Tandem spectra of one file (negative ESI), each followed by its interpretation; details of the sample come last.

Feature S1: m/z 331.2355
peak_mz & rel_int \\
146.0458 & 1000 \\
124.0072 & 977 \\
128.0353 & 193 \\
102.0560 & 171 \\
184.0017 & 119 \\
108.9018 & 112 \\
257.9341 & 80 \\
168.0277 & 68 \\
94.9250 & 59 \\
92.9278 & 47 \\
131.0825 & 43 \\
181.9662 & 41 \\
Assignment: Formula: undetermined. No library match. The spectrum may be mixed. tR 46 s. CE 30.

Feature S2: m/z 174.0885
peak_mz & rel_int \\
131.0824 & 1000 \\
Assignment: Likely Citrulline, NC(=O)NCCCC(N)C(=O)O (C6H13N3O3, [M-H]-). tR 46 s. CE 30.
Chance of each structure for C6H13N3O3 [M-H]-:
- 75% Citrulline, NC(=O)NCCCC(N)C(=O)O
- 25% something else
Peak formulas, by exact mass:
- 131.0824: C5H11N2O2-

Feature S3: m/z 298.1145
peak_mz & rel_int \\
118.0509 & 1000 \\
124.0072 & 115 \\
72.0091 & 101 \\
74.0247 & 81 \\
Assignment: C10H20NO9-; most likely C9H19NO7 as [M+HCOO]-. No structure assigned. tR 46 s. CE 30.
Chance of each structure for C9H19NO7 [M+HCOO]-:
- 16% CC(O)C(N)C(=O)OCC(O)C(O)C(O)CO (in silico)
- 84% something else
Peak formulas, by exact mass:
- 72.0091: C2H2NO2-
- 74.0247: C2H4NO2-
- 118.0509: C4H8NO3-

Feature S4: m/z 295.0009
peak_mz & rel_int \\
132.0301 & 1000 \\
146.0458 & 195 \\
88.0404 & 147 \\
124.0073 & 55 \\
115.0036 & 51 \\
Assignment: Candidate ion formulas, none certain: C6H9N4O6P2- (88% of fragment height). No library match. tR 47 s. CE 30.

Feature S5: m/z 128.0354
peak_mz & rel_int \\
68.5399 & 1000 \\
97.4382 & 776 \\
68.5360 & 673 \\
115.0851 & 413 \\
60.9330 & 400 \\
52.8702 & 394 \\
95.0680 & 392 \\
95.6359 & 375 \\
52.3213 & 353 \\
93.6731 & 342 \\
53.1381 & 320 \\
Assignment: The ion is C5H6NO3-. Possibly formed in the source. Much of the strong signal is not assigned to this ion. tR 47 s. CE 30.

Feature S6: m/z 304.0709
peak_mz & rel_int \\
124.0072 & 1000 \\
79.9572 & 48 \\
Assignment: Ion formula probably C8H18NO9S-. This ion alone may not settle the call. tR 47 s. CE 30.
Peak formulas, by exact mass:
- 124.0072: C2H6NO3S-

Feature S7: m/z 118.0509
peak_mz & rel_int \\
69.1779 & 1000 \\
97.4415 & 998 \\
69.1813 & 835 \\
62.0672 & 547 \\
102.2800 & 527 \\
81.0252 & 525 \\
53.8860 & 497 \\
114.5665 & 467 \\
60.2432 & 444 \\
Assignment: The ion is C4H8NO3-. A better scan would help confirm this. Much of the strong signal is not assigned to this ion. tR 48 s. CE 30.

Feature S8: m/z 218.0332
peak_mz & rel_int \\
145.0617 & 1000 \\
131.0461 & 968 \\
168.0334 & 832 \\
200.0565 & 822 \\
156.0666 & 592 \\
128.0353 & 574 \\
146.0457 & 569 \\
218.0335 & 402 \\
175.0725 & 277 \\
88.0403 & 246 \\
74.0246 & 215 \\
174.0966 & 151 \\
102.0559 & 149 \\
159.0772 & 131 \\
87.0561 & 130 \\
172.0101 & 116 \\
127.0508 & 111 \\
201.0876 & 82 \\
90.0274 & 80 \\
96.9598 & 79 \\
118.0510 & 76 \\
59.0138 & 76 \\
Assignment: Formula: undetermined. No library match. tR 48 s. CE 30.

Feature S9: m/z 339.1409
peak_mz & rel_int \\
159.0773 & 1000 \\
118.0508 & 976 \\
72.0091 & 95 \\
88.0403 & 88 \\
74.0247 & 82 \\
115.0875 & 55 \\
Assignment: Ion formula probably C12H23N2O9-. tR 49 s. CE 30.
Chance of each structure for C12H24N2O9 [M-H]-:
- 10% lactosediamine, NC(C=O)C(O)C(OC1OC(CO)C(O)C(O)C1N)C(O)CO
- 8% NCC1OC(OC2C(CO)OC(O)C(O)C2O)C(N)C(O)C1O
- 7% NCC1OC(OCC2OC(O)C(O)C(O)C2O)C(N)C(O)C1O
- 5% NCC1OC(OC2C(O)C(O)C(O)C(O)C2O)C(N)C(O)C1O
- 5% NCC1OC(OC2OC(CN)C(O)C(O)C2O)C(O)C(O)C1O
- 65% something else
Peak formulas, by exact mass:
- 72.0091: C2H2NO2-
- 74.0247: C2H4NO2-
- 88.0403: C3H6NO2-
- 115.0875: C5H11N2O-
- 118.0508: C4H8NO3-
- 159.0773: C6H11N2O3-

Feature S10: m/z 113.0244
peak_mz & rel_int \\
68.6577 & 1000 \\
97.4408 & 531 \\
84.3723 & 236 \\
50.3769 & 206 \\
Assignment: The ion is C5H5O3-. Possibly formed in the source. Much of the strong signal is not assigned to this ion. tR 49 s. CE 30.

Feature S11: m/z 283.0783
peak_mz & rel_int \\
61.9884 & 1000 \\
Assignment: Ion formula probably C8H15N2O9-. A better scan would help confirm this. tR 49 s. CE 30.

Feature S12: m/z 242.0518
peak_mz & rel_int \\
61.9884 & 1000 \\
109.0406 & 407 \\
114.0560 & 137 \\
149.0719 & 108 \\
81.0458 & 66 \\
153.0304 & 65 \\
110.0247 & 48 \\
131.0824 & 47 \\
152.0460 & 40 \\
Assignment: Losses from the precursor: C6H12O6 to 61.9884. Formula: undetermined. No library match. tR 50 s. CE 30.

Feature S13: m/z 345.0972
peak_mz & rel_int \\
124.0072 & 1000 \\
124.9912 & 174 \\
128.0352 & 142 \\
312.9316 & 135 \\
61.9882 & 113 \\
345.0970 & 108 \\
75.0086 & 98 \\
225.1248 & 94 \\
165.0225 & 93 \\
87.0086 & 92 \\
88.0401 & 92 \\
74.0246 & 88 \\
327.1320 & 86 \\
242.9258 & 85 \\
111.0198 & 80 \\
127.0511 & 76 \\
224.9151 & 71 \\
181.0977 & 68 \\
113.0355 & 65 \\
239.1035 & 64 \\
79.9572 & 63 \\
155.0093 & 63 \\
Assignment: Formula: undetermined. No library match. The spectrum may be mixed. tR 50 s. CE 30.

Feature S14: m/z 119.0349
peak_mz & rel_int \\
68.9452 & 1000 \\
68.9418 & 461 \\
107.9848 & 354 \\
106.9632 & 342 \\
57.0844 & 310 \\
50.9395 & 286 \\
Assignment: Ion formula probably C4H7O4-. Much of the strong signal is not assigned to this ion. tR 52 s. CE 30.

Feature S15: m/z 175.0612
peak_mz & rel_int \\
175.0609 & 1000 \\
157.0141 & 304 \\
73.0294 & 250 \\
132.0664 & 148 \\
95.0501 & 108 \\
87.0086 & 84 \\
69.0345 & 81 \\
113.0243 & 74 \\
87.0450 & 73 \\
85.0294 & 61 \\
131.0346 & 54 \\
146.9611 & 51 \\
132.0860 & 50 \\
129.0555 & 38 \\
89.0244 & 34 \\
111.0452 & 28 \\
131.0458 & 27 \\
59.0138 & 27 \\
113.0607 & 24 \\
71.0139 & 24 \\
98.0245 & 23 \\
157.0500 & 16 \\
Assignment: The ion is C7H11O5-. The spectrum may be mixed. tR 53 s. CE 30.
Peak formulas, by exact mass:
- 59.0138: C2H3O2-
- 69.0345: C4H5O-
- 71.0139: C3H3O2-
- 73.0294: C3H5O2-
- 85.0294: C4H5O2-
- 87.0086: C3H3O3-
- 87.0450: C4H7O2-
- 89.0244: C3H5O3-
- 95.0501: C6H7O-
- 111.0452: C6H7O2-
- 113.0243: C5H5O3-
- 113.0607: C6H9O2-
- 129.0555: C6H9O3-
- 131.0346: C5H7O4-
- 157.0500: C7H9O4-
- 175.0609: C7H11O5- (precursor)

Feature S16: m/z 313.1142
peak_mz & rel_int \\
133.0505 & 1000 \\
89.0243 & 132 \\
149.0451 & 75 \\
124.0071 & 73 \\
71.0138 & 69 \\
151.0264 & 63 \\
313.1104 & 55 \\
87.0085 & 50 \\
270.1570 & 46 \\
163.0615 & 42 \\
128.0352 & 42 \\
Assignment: Ion formula probably C11H21O10-. tR 54 s. CE 30.
Peak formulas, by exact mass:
- 71.0138: C3H3O2-
- 87.0085: C3H3O3-
- 89.0243: C3H5O3-
- 133.0505: C5H9O4-
- 149.0451: C5H9O5-
- 163.0615: C6H11O5-
- 313.1104: C11H21O10- (precursor)

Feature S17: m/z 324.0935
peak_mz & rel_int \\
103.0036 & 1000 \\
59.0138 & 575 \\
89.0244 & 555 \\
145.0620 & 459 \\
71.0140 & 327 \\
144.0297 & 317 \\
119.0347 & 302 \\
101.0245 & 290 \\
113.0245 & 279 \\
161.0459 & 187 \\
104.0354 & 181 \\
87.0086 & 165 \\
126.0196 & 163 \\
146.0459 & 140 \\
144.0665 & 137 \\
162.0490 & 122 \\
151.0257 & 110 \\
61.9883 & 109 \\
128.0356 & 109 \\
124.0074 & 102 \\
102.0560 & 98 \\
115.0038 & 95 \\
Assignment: Losses from the precursor: C6H12O6 to 144.0297. Formula: undetermined. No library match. tR 54 s. CE 30.

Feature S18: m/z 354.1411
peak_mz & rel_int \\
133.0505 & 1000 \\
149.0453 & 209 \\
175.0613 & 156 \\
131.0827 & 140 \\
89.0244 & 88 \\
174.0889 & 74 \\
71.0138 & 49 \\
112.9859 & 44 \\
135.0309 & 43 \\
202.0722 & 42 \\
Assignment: Formula: undetermined. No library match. tR 55 s. CE 30.

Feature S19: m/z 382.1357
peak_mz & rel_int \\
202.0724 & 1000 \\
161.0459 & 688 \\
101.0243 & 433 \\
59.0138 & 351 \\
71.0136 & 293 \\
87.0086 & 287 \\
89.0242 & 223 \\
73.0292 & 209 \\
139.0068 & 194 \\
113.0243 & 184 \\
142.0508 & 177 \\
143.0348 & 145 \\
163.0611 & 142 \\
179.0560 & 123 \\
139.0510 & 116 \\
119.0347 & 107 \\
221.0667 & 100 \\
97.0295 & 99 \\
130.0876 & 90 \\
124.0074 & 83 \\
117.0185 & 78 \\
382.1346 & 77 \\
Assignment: Likely Glycan Lacto-N-biose, CC(=O)NC1C(O)OC(CO)C(O)C1OC1OC(CO)C(O)C(O)C1O or a close isomer (C14H25NO11, [M-H]-). tR 55 s. CE 30.
Chance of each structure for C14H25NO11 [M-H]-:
- 28% Glycan Lacto-N-biose, CC(=O)NC1C(O)OC(CO)C(O)C1OC1OC(CO)C(O)C(O)C1O
- 15% GlcNAcbeta1-3Galbeta, CC(=O)NC1C(OC2C(O)C(O)OC(CO)C2O)OC(CO)C(O)C1O
- 12% Gal.beta.1-4GlcNAc, CC(=O)NC1C(O)OC(CO)C(OC2OC(CO)C(O)C(O)C2O)C1O
- 9% beta-GalNAc-(1->4)-Gal, CC(=O)NC1C(OC2C(CO)OC(O)C(O)C2O)OC(CO)C(O)C1O
- 8% beta-GalpNAc-(1->2)-Galp, CC(=O)NC1C(OC2C(O)OC(CO)C(O)C2O)OC(CO)C(O)C1O
- 28% something else
Peak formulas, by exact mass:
- 59.0138: C2H3O2-
- 71.0136: C3H3O2-
- 73.0292: C3H5O2-
- 87.0086: C3H3O3-
- 89.0242: C3H5O3-
- 97.0295: C5H5O2-
- 101.0243: C4H5O3-
- 113.0243: C5H5O3-
- 117.0185: C4H5O4-
- 119.0347: C4H7O4-
- 130.0876: C6H12NO2-
- 142.0508: C6H8NO3-
- 143.0348: C6H7O4-
- 161.0459: C6H9O5-
- 163.0611: C6H11O5-
- 179.0560: C6H11O6-
- 202.0724: C8H12NO5-
- 221.0667: C8H13O7-
- 382.1346: C14H24NO11- (precursor)

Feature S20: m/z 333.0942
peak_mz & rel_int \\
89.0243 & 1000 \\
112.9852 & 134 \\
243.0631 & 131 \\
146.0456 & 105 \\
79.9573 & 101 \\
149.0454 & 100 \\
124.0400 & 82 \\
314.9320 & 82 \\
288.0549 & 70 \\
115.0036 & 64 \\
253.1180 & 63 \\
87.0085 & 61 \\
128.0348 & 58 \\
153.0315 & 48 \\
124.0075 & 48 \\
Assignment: The ion is C10H22O10P-. Likely class: Organic phosphoric acids and derivatives. A better scan would help confirm this. tR 56 s. CE 30.
Peak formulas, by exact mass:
- 87.0085: C3H3O3-
- 89.0243: C3H5O3-
- 115.0036: C4H3O4-
- 149.0454: C5H9O5-
- 153.0315: C4H10O4P-
- 243.0631: C7H16O7P-

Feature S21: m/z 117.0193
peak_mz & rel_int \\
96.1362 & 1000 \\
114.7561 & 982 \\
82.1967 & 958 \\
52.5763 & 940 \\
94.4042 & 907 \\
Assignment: The ion is C4H5O4-. Possibly formed in the source. Much of the strong signal is not assigned to this ion. tR 56 s. CE 30.

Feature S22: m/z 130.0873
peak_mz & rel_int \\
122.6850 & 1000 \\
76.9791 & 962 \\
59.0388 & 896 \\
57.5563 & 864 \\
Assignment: The ion is C6H12NO2-. A better scan would help confirm this. Much of the strong signal is not assigned to this ion. tR 56 s. CE 30.

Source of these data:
MS platform: Thermo Scientific Q Exactive Plus
